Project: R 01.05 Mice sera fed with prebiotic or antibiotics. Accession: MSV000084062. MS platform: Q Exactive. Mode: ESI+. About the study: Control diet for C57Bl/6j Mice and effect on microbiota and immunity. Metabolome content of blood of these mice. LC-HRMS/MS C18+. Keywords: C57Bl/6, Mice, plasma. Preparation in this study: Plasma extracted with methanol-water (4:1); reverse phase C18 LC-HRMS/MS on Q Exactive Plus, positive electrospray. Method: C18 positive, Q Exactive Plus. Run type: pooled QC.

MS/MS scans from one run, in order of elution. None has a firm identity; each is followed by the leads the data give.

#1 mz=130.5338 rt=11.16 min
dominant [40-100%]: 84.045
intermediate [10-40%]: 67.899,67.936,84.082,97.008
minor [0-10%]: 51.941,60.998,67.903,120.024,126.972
No confident match or formula.

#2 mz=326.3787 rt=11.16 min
dominant [40-100%]: 326.379 [C22H48N+ (precursor)]
intermediate [10-40%]: 57.071 [C4H9+],186.222 [C12H28N+]
minor [0-10%]: 57.068,58.066 [C3H8N+],69.048,71.086 [C5H11+],184.064,244.821
Tentatively Didecyl-dimethylammonium, CCCCCCCCCC[N+](C)(C)CCCCCCCCCC or a related isomer (C22H48N, [M]+). Class: Organonitrogen compounds. (p = 0.55).
Ranked candidates for C22H48N [M]+: Didecyl-dimethylammonium, CCCCCCCCCC[N+](C)(C)CCCCCCCCCC, p=55% | decyl-dimethyl-(8-methylnonyl)azanium, CCCCCCCCCC[N+](C)(C)CCCCCCCC(C)C, p=4% | none of these, p=41%

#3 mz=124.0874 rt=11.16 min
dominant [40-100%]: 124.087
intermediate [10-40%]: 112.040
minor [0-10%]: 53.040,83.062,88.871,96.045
The ion is C6H10N3+. A better scan would help confirm this.

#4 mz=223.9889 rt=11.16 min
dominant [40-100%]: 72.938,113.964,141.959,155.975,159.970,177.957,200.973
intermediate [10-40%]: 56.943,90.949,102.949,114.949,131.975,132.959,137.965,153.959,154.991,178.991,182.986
Reads as inorganic or metal-containing ion. (p = 0.80)

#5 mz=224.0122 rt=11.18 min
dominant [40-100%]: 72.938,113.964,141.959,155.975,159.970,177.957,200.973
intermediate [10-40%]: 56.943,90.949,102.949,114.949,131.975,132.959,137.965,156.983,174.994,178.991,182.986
Reads as inorganic or metal-containing ion. (p = 0.80)

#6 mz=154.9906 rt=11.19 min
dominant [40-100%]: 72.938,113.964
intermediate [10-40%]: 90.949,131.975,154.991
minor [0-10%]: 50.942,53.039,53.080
Reads as inorganic or metal-containing ion. (p = 0.80)

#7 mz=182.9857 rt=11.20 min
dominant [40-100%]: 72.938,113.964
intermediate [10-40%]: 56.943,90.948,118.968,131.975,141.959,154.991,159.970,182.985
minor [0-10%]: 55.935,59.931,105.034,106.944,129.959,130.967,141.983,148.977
Reads as inorganic or metal-containing ion. (p = 0.80)

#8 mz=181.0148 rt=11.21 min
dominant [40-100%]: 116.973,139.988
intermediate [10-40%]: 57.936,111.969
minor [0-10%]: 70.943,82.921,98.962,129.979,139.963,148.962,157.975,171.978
Reads as inorganic or metal-containing ion. (p = 0.80)

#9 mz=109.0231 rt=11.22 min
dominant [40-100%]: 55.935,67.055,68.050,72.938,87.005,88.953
Reads as inorganic or metal-containing ion. A better scan would help confirm this. (p = 0.78)

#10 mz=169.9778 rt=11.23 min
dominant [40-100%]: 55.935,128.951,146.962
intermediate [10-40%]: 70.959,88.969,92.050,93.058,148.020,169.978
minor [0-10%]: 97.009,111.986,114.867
Reads as inorganic or metal-containing ion. (p = 0.80)

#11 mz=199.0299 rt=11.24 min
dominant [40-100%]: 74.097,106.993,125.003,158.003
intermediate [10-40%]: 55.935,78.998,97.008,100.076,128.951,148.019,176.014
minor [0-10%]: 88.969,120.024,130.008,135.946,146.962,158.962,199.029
Unknown.

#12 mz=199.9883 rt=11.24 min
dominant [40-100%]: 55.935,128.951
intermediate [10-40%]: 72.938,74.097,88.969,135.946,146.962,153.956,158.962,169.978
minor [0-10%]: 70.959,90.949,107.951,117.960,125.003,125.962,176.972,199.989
Reads as inorganic or metal-containing ion. (p = 0.80)

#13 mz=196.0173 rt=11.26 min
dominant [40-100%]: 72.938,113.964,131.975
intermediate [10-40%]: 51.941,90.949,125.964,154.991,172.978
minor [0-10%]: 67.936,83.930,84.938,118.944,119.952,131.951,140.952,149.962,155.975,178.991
Reads as inorganic or metal-containing ion. (p = 0.80)

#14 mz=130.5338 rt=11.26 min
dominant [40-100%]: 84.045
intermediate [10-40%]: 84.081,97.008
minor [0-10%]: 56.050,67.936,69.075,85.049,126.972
Not annotated.

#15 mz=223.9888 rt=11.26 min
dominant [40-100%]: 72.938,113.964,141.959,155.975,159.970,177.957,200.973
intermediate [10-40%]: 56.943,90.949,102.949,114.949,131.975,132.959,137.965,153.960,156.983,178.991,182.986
Reads as inorganic or metal-containing ion. (p = 0.80)

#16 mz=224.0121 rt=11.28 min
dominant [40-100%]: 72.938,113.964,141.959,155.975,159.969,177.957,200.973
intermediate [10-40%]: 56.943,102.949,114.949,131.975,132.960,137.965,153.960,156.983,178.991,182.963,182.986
Reads as inorganic or metal-containing ion. (p = 0.80)

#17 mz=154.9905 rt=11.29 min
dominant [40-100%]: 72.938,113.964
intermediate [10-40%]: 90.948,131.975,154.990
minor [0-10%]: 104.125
Reads as inorganic or metal-containing ion. (p = 0.80)

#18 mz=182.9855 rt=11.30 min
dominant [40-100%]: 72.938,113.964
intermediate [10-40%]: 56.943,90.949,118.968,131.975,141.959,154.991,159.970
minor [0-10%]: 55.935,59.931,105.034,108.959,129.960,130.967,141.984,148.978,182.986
Reads as inorganic or metal-containing ion. (p = 0.80)

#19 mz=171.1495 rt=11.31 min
dominant [40-100%]: 72.045 [C3H6NO+ (C6H13N lost)],89.072 [C3H9N2O+ (C6H10 lost)],171.150 [C9H19N2O+ (precursor)]
intermediate [10-40%]: 55.055 [C4H7+],78.998,83.086 [C6H11+ (C3H8N2O lost)],84.045 [C4H6NO+ (C5H13N lost)],97.008,120.024,130.008,130.050,148.019,148.978
minor [0-10%]: 69.033 [C4H5O+],102.015,107.951,116.997,130.967
C9H19N2O+; most likely C9H18N2O as [M+H]+. No structure assigned. (p = 0.78).
Ranked candidates for C9H18N2O [M+H]+: 3-Cyclohexyl-1,1-dimethylurea, CN(C)C(=O)NC1CCCCC1, p=43% | none of these, p=57%

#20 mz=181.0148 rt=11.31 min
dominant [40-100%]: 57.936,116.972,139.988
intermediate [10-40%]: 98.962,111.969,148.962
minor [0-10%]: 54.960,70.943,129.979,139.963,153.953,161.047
Reads as inorganic or metal-containing ion. (p = 0.80)

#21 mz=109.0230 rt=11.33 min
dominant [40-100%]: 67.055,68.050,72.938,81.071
Reads as inorganic or metal-containing ion. A better scan would help confirm this. (p = 0.78)

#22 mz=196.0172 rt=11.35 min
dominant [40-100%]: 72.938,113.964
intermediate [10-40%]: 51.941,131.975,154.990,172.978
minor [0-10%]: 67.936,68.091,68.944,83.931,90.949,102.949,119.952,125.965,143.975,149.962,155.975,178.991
Reads as inorganic or metal-containing ion. (p = 0.80)

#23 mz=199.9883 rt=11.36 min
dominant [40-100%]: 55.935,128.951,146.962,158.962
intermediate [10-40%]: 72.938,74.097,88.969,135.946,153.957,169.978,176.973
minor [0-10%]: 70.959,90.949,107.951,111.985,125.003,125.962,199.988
Reads as inorganic or metal-containing ion. (p = 0.80)

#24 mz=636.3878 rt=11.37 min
dominant [40-100%]: 86.097 [C5H12N+],184.074 [C5H15NO4P+]
intermediate [10-40%]: 60.082 [C3H10N+],125.000 [C2H6O4P+],636.389 [C31H59NO10P+ (precursor)]
minor [0-10%]: 56.050,57.071,71.074,98.985 [H4O4P+],104.108 [C5H14NO+]
Best ion formula, uncertain: C31H59NO10P+.

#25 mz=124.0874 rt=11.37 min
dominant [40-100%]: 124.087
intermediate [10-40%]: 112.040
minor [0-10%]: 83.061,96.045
The ion is C6H10N3+. A better scan would help confirm this.
